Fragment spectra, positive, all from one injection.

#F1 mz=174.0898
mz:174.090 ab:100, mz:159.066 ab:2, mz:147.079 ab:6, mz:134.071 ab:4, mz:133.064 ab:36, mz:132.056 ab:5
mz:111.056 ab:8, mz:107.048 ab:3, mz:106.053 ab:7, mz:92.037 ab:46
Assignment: Precursor loses HCN to 147.079. By mass alone: 134.071 C7H8N3+, 132.056 C7H6N3+. Observed at 677 s.

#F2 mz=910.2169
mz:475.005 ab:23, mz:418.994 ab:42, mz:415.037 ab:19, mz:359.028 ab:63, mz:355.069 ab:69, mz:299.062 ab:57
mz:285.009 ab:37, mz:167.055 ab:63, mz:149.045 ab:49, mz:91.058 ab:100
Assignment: Likely siloxane background ion. Confidence 0.95. Observed at 679 s.

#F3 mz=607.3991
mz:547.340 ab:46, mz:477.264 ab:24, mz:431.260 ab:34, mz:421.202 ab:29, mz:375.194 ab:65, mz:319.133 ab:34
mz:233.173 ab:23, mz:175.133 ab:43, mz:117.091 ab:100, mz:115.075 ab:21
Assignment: By mass alone: 117.091 C6H13O2+, 115.075 C6H11O2+. Observed at 676 s.

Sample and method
Source given for the study: environmental samples
Mass spectrometer: Q Exactive
Sample metadata: depth (m): 10; extract: solid phase extraction (PPL), methanol elution; material: seawater dissolved organic matter; method: C18 reverse phase, Q Exactive; setting: reef
Dataset: DOM samples from Aruba 2019
Accession: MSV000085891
